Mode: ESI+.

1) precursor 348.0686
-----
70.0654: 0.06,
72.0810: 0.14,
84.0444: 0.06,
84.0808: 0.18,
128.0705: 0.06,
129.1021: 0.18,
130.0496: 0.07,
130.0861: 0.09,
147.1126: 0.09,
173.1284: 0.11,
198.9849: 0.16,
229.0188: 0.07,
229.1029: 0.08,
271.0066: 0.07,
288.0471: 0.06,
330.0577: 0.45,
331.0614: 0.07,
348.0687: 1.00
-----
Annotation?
Neutral losses: H2O to 330.0577, C2H4O2 to 288.0471. Fragments with one fitting formula: 147.1126 C6H15N2O2+, 130.0496 C5H8NO3+, 84.0808 C5H10N+, 84.0444 C4H6NO+, 72.0810 C4H10N+, 70.0654 C4H8N+. Commonly read as 84.0808 (lysine or pipecolate immonium), though other structures fit. Candidate ion formulas, none certain: C12H18N3O5S2+ (91% of fragment height). Elutes at 17 s.

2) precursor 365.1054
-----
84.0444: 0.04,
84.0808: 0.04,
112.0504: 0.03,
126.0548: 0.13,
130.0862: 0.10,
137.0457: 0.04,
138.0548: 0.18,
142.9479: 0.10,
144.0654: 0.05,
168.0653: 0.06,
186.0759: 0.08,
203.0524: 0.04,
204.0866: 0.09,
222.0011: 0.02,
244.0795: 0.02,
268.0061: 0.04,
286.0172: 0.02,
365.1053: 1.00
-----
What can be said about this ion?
Neutral losses: C6H10O5 to 203.0524. Fragments with one fitting formula: 144.0654 C6H10NO3+, 84.0808 C5H10N+, 84.0444 C4H6NO+. Commonly read as 84.0808 (lysine or pipecolate immonium), 84.0444 (glutamate or glutamine fragment), though other structures fit. Elutes at 18 s.

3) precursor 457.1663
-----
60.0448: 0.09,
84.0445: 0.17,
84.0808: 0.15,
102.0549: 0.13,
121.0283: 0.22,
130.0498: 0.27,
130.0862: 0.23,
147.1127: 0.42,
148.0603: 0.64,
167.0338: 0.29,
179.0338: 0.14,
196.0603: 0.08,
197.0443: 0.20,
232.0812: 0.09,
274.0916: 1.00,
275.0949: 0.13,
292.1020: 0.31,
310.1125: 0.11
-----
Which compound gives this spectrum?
Fragments with one fitting formula: 147.1127 C6H15N2O2+, 130.0498 C5H8NO3+, 102.0549 C4H8NO2+, 84.0808 C5H10N+, 84.0445 C4H6NO+, 60.0448 C2H6NO+. Commonly read as 84.0445 (glutamate or glutamine fragment), though other structures fit. Elutes at 20 s.

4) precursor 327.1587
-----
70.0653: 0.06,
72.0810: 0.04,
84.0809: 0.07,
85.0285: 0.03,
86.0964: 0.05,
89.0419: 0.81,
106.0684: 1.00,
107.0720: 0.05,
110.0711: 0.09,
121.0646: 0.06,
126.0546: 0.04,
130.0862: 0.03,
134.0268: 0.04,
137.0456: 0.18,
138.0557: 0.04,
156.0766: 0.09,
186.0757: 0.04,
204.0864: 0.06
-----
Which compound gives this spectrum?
Fragments with one fitting formula: 84.0809 C5H10N+, 70.0653 C4H8N+. Elutes at 21 s.

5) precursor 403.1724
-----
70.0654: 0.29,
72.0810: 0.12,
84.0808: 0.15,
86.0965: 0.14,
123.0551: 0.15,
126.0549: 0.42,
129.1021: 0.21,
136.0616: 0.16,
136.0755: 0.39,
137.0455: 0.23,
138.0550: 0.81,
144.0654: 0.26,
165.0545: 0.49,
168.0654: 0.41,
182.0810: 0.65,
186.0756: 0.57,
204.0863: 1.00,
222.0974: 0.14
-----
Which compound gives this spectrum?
Fragments with one fitting formula: 144.0654 C6H10NO3+, 86.0965 C5H12N+, 84.0808 C5H10N+, 72.0810 C4H10N+, 70.0654 C4H8N+. Commonly read as 84.0808 (lysine or pipecolate immonium), 70.0654 (proline immonium), though other structures fit. Elutes at 22 s.

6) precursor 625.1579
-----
112.0505: 0.04,
126.0550: 0.06,
137.0458: 0.07,
153.0410: 0.06,
155.0316: 0.20 [C5H8NaO4+],
229.0322: 0.06 [C7H10NaO7+],
287.0732: 0.77 [C10H16NaO8+],
288.0768: 0.07,
305.0834: 0.09 [C10H18NaO9+],
419.1155: 1.00,
420.1217: 0.14,
437.1272: 0.14,
625.1582: 0.34 [C22H34NaO19+ precursor]
-----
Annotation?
Ion C22H34NaO19+, likely [M+Na]+ of C22H34O19; structure open. Class: Organooxygen compounds. Estimated probability 0.80. Elutes at 26 s.
Structure candidates for C22H34O19 [M+Na]+, most likely first: Ribocitrin, O=C(O)CCC(CC(=O)O)(OC1OC(CO)C(OC2OC(CO)C(O)C2OC2OC(CO)C(O)C2O)C1O)C(=O)O: 46% | O=C(O)CCC(CC(=O)O)(OC1OC(CO)C(OC2OC(CO)C(O)C2O)C1OC1OC(CO)C(O)C1O)C(=O)O: 18% | other: 36%

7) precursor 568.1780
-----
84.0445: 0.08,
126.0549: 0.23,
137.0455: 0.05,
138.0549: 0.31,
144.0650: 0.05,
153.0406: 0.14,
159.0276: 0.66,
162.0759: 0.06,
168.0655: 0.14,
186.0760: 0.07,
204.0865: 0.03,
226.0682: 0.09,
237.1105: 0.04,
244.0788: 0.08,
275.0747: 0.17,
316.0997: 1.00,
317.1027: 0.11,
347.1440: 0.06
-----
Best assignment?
Fragments with one fitting formula: 84.0445 C4H6NO+. Candidate ion formulas, none certain: C27H31NNaO11+ (95% of fragment height). Elutes at 27 s.

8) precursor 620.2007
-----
69.0338: 0.22 [C4H5O+],
73.0286: 0.13 [C3H5O2+],
85.0284: 0.16 [C4H5O2+],
97.0284: 1.00 [C5H5O2+],
115.0388: 0.55 [C5H7O3+],
133.0494: 0.87 [C5H9O4+],
137.0458: 0.14,
143.0340: 0.14 [C6H7O4+],
145.0495: 0.24 [C6H9O4+],
153.0406: 0.12,
157.0492: 0.13 [C7H9O4+],
171.0287: 0.65 [C7H7O5+],
187.0596: 0.16 [C8H11O5+],
189.0392: 0.81 [C7H9O6+],
207.0495: 0.18 [C7H11O7+],
211.0597: 0.12 [C10H11O5+],
247.0809: 0.28 [C10H15O7+],
265.0914: 0.49 [C10H17O8+]
-----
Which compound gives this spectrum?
Ion C22H38NO19+, likely [M+NH4]+ of C22H34O19; structure open. Class: Organooxygen compounds. Estimated probability 0.85. Elutes at 27 s.
Structure candidates for C22H34O19 [M+NH4]+, most likely first: Ribocitrin, O=C(O)CCC(CC(=O)O)(OC1OC(CO)C(OC2OC(CO)C(O)C2OC2OC(CO)C(O)C2O)C1O)C(=O)O: 43% | O=C(O)CCC(CC(=O)O)(OC1OC(CO)C(OC2OC(CO)C(O)C2O)C1OC1OC(CO)C(O)C1O)C(=O)O: 11% | other: 46%

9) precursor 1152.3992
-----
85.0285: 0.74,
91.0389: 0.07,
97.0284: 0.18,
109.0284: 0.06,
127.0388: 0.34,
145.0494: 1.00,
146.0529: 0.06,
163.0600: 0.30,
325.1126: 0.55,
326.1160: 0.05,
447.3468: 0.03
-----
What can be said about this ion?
Fragments with one fitting formula: 91.0389 C3H7O3+, 85.0285 C4H5O2+. Elutes at 29 s.

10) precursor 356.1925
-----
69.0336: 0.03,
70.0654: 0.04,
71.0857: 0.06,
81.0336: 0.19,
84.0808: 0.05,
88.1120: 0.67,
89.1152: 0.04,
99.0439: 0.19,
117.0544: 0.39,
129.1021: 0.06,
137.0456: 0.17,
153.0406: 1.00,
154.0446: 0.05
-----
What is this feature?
Fragments with one fitting formula: 117.0544 C5H9O3+, 88.1120 C5H14N+, 71.0857 C5H11+. Elutes at 29 s.

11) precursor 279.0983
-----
56.0500: 0.13 [C3H6N+],
70.0654: 0.38 [C4H8N+],
71.0857: 0.07 [C5H11+],
72.0810: 0.08 [C4H10N+],
84.0444: 0.26 [C4H6NO+ loss of C6H13NO4S],
84.0808: 1.00 [C5H10N+ loss of C5H9NO5S],
86.0964: 0.11 [C5H12N+ loss of C5H7NO5S],
88.1121: 0.77 [C5H14N+ loss of C5H5NO5S],
104.0527: 0.38 [C4H10NS+ loss of C6H9NO5],
129.1021: 0.08 [C6H13N2O+ loss of C4H6O4S],
130.0498: 0.11 [C5H8NO3+ loss of C5H11NO2S],
133.0316: 0.38 [C5H9O2S+ loss of C5H10N2O3],
143.1179: 0.14 [C7H15N2O+ loss of C3H4O4S],
150.0583: 0.54 [C5H12NO2S+ loss of C5H7NO3],
156.0116: 0.06,
176.0705: 0.32 [C10H10NO2+ loss of H9NO3S],
204.0438: 0.11,
235.1075: 0.13
-----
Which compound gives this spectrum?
[M+H]+ of C10H18N2O5S; probably gamma-Glutamylmethionine, CSCCC(NC(=O)CCC(N)C(=O)O)C(=O)O or a near isomer. Class: Carboxylic acids and derivatives. This scan alone may not settle the call. Estimated probability 0.79. Elutes at 30 s.
Structure candidates for C10H18N2O5S [M+H]+, most likely first: gamma-Glutamylmethionine, CSCCC(NC(=O)CCC(N)C(=O)O)C(=O)O: 36% | other: 64%

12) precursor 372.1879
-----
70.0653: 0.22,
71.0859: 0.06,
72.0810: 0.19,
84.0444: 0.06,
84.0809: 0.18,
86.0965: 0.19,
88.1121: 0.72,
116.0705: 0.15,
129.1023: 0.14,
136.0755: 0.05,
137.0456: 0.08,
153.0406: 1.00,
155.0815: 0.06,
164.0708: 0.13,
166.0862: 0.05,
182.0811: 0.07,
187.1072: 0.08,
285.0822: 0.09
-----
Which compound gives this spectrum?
Fragments with one fitting formula: 116.0705 C5H10NO2+, 88.1121 C5H14N+, 86.0965 C5H12N+, 84.0809 C5H10N+, 84.0444 C4H6NO+, 72.0810 C4H10N+, 71.0859 C5H11+, 70.0653 C4H8N+. Commonly read as 86.0965 (leucine or isoleucine immonium), 84.0809 (lysine or pipecolate immonium), 70.0653 (proline immonium), though other structures fit. Elutes at 30 s.

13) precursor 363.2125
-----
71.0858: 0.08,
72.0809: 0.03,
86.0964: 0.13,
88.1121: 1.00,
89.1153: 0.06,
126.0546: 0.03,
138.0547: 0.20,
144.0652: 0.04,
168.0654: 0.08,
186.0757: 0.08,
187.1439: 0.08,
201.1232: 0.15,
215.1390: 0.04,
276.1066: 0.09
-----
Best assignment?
Fragments with one fitting formula: 88.1121 C5H14N+, 86.0964 C5H12N+, 71.0858 C5H11+. Candidate ion formulas, none certain: C16H31N2O7+ (96% of fragment height). Elutes at 31 s.

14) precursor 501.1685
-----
70.0654: 0.24 [C4H8N+],
72.0809: 0.10 [C4H10N+],
81.0336: 0.57 [C5H5O+],
84.0445: 0.08 [C4H6NO+],
116.0706: 0.10 [C5H10NO2+],
120.0805: 0.38 [C8H10N+],
129.1019: 0.08 [C6H13N2O+],
137.0457: 0.17,
138.0548: 0.19 [C7H8NO2+],
166.0723: 0.16,
166.0862: 0.30 [C9H12NO2+],
202.1435: 0.14 [C10H20NO3+],
220.1545: 0.11 [C10H22NO4+],
226.0684: 0.44 [C8H13NNaO5+],
244.0790: 0.12 [C8H15NNaO6+],
298.0887: 0.27 [C11H17NNaO7+],
429.1484: 0.31,
501.1683: 1.00 [C19H30N2NaO12+ precursor]
-----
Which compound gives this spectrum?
[M+Na]+ of C19H30N2O12; best candidate, uncertain: (NAG)(anNAM)-None, CC(=O)NC1C(OC2C3COC(O3)C(NC(C)=O)C2OC(C)C(=O)O)OC(CO)C(O)C1O. Estimated probability 0.69. Elutes at 31 s.
Structure candidates for C19H30N2O12 [M+Na]+, most likely first: (NAG)(anNAM)-None, CC(=O)NC1C(OC2C3COC(O3)C(NC(C)=O)C2OC(C)C(=O)O)OC(CO)C(O)C1O: 69% | other: 31%

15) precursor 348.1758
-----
72.0810: 0.10 [C4H10N+],
74.0602: 0.10 [C3H8NO+],
84.0444: 0.08 [C4H6NO+],
84.0808: 0.09 [C5H10N+],
86.0964: 0.94 [C5H12N+],
87.0553: 0.09 [C3H7N2O+],
88.1121: 0.12 [C5H14N+],
130.0496: 0.07 [C5H8NO3+],
148.0602: 0.20 [C5H10NO4+],
173.1283: 1.00 [C8H17N2O2+ loss of C6H9NO5],
174.1316: 0.11,
183.1130: 0.09 [C9H15N2O2+ loss of C5H11NO5],
187.1438: 0.31 [C9H19N2O2+ loss of C5H7NO5],
200.1391: 0.12 [C9H18N3O2+ loss of C5H8O5],
201.1231: 0.42 [C9H17N2O3+ loss of C5H9NO4],
215.1389: 0.08 [C10H19N2O3+ loss of C4H7NO4],
229.1181: 0.10 [C10H17N2O4+ loss of C4H9NO3],
295.1651: 0.09
-----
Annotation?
Ion C14H26N3O7+, likely [M+H]+ of C14H25N3O7; structure open. Class: Polypeptides. Estimated probability 0.97. Elutes at 32 s.
Structure candidates for C14H25N3O7 [M+H]+, most likely first: Leu-Ser-Glu, CC(C)CC(N)C(=O)NC(CO)C(=O)NC(CCC(=O)O)C(=O)O: 17% | other: 83%

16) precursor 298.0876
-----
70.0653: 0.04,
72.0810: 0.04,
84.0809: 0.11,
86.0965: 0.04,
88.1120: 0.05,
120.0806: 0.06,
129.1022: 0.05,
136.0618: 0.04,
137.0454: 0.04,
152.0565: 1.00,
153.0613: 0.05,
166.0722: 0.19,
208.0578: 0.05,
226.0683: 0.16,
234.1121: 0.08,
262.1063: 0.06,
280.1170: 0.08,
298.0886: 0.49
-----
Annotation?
Fragments with one fitting formula: 120.0806 C8H10N+, 88.1120 C5H14N+, 84.0809 C5H10N+. Elutes at 32 s.

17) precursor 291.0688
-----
70.0653: 0.05 [C4H8N+],
74.0602: 0.07 [C3H8NO+],
75.0554: 0.04,
84.0444: 0.03,
84.0808: 0.04 [C5H10N+],
86.0964: 0.17,
88.1120: 0.07,
120.0655: 0.05 [C4H10NO3+ loss of C6H2N3NaO2],
143.1178: 0.29,
144.1212: 0.03,
171.1128: 0.05,
173.1283: 0.08,
175.0224: 1.00 [C5H4N4NaO2+ loss of C5H8O3],
176.0266: 0.06,
187.1438: 0.12,
291.0689: 0.08 [C10H12N4NaO5+ precursor]
-----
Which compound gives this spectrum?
Ion C10H12N4NaO5+, likely [M+Na]+ of C10H12N4O5; structure open. This ion alone may not settle the call. Estimated probability 0.75. Elutes at 33 s.

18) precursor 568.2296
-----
84.0444: 0.17 [C4H6NO+],
98.0600: 0.07 [C5H8NO+],
116.0706: 0.03,
126.0548: 0.68 [C6H8NO2+],
127.0580: 0.03,
136.0759: 0.04,
138.0548: 1.00 [C7H8NO2+],
139.0580: 0.07,
144.0656: 0.18 [C6H10NO3+],
162.0756: 0.04,
168.0656: 0.38 [C8H10NO3+],
186.0760: 0.26 [C8H12NO4+],
204.0866: 0.53 [C8H14NO5+],
347.1457: 0.09 [C14H23N2O8+]
-----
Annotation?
Ion C22H38N3O14+, likely [M+H]+ of C22H37N3O14; structure open. This scan alone may not settle the call. Estimated probability 0.74. Elutes at 38 s.
Structure candidates for C22H37N3O14 [M+H]+, most likely first: (NAG)(NAM)-A, CC(=O)NC1C(OC2C(CO)OC(O)C(NC(C)=O)C2OC(C)C(=O)NC(C)C(=O)O)OC(CO)C(O)C1O: 8% | CC(=O)NC1C(O)OC(CO)C(OC2OC(CO)C(O)C(OC(C)C(=O)NC(C)C(=O)O)C2NC(C)=O)C1O (in silico): 4% | other: 88%

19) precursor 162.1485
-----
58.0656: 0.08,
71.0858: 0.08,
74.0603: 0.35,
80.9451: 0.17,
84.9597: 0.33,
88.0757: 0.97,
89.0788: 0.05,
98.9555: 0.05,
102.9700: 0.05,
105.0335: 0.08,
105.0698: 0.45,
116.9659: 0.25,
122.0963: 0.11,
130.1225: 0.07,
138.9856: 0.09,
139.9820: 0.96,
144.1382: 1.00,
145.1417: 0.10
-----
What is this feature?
Ion C8H20NO2+, likely [M+H]+ of C8H19NO2; structure open. Elutes at 41 s.

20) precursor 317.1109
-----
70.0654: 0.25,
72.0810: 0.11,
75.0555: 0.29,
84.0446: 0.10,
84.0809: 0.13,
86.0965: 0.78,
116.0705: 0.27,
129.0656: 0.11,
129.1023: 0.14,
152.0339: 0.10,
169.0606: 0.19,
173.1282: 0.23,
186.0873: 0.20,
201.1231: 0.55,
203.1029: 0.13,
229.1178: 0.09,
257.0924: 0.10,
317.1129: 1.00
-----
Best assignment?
Fragments with one fitting formula: 129.0656 C5H9N2O2+, 116.0705 C5H10NO2+, 86.0965 C5H12N+, 84.0809 C5H10N+, 84.0446 C4H6NO+, 75.0555 C2H7N2O+, 72.0810 C4H10N+, 70.0654 C4H8N+. Commonly read as 86.0965 (leucine or isoleucine immonium), 84.0809 (lysine or pipecolate immonium), 70.0654 (proline immonium), though other structures fit. Elutes at 41 s.

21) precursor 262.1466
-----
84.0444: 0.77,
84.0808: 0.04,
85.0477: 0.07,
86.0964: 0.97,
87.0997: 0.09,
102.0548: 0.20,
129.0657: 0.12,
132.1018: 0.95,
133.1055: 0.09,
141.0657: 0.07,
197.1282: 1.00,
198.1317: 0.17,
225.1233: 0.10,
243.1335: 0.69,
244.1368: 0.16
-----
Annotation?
Best ion formula, uncertain: C11H21N2O5+. What was isolated is the M+1 isotope of that ion. Estimated probability 0.57. Elutes at 42 s.

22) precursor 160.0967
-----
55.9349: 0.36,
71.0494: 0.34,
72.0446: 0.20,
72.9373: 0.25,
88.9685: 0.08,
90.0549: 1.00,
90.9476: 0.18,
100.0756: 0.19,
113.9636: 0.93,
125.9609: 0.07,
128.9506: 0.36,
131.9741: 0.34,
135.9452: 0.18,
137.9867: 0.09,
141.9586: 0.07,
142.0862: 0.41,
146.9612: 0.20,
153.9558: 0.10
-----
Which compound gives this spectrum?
Ion C7H14NO3+, likely [M+H]+ of C7H13NO3; structure open. Much of the strong signal is not assigned to this ion. Elutes at 43 s.

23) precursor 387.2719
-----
70.0654: 0.33 [C4H8N+],
72.0810: 0.29 [C4H10N+],
84.0444: 0.18 [C4H6NO+],
84.0808: 0.10 [C5H10N+],
86.0965: 0.29 [C5H12N+],
116.0710: 0.14 [C5H10NO2+],
118.0861: 1.00 [C5H12NO2+],
129.0663: 0.06 [C5H9N2O2+],
129.1022: 0.06 [C6H13N2O+],
140.0688: 0.06,
144.1017: 0.08 [C7H14NO2+],
211.1446: 0.17 [C11H19N2O2+ loss of C6H16N4O2],
215.1391: 0.09 [C10H19N2O3+ loss of C7H16N4O],
240.0968: 0.06,
243.1328: 0.06 [C11H19N2O4+ loss of C6H16N4],
270.1928: 0.52 [C12H24N5O2+ loss of C5H11NO2],
271.1961: 0.05,
387.2714: 0.19 [C17H35N6O4+ precursor]
-----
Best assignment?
Ion C17H35N6O4+, likely [M+H]+ of C17H34N6O4; structure open. Estimated probability 0.85. Elutes at 47 s.

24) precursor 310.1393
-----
60.0449: 0.28 [C2H6NO+],
69.0702: 0.09 [C5H9+],
70.0654: 0.37 [C4H8N+],
72.0810: 0.43 [C4H10N+],
84.0443: 0.13 [C4H6NO+],
84.0808: 0.43 [C5H10N+],
86.0965: 0.60 [C5H12N+],
87.0551: 0.09 [C3H7N2O+],
99.0553: 0.29 [C4H7N2O+],
117.0658: 0.09 [C4H9N2O2+ loss of C10H11NO3],
120.0806: 1.00 [C8H10N+ loss of C6H10N2O5],
129.1022: 0.33 [C6H13N2O+ loss of C8H7NO4],
137.0460: 0.16 [C7H7NO2+•],
145.0604: 0.11 [C5H9N2O3+ loss of C9H11NO2],
156.0108: 0.12,
166.0862: 0.58 [C9H12NO2+ loss of C5H8N2O3],
207.1132: 0.44 [C11H15N2O2+ loss of C3H5NO3],
208.1153: 0.10
-----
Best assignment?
Tentatively Ser-Phe-Gly, NC(CO)C(=O)NC(Cc1ccccc1)C(=O)NCC(=O)O or a related isomer (C14H19N3O5, [M+H]+). Class: Polypeptides. Estimated probability 0.68. Elutes at 56 s.
Structure candidates for C14H19N3O5 [M+H]+, most likely first: Ser-Phe-Gly, NC(CO)C(=O)NC(Cc1ccccc1)C(=O)NCC(=O)O: 68% | other: 32%

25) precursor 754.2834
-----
126.0547: 0.50 [C6H8NO2+],
138.0548: 1.00 [C7H8NO2+],
144.0658: 0.15 [C6H10NO3+],
168.0657: 0.27 [C8H10NO3+],
186.0757: 0.35 [C8H12NO4+],
222.7933: 0.04,
275.0299: 0.04,
276.1070: 0.75 [C11H18NO7+],
440.0483: 0.04,
537.5948: 0.04,
734.1533: 0.04
-----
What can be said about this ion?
Tentatively CC(=O)NC1C(OC2C(CO)OC(O)C(NC(C)=O)C2OC(C)C(=O)O)OC(CO)C(OC2OC(CO)C(O)C(OC(C)C(=O)O)C2NC(C)=O)C1O or a related isomer (C30H49N3O20, [M+H-H2O]+). Class: Organooxygen compounds. Estimated probability 0.52. Elutes at 56 s.
Structure candidates for C30H49N3O20 [M+H-H2O]+, most likely first: CC(=O)NC1C(OC2C(CO)OC(O)C(NC(C)=O)C2OC(C)C(=O)O)OC(CO)C(OC2OC(CO)C(O)C(OC(C)C(=O)O)C2NC(C)=O)C1O: 23% | other: 77%

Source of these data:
Sample origin: Mus musculus
Instrument: Q Exactive
Preparation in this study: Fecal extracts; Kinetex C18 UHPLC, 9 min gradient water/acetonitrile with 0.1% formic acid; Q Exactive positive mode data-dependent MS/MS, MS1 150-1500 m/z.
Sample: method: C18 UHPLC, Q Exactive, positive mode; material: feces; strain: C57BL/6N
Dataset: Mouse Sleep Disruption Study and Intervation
Keywords: Sleep Disruption
Repository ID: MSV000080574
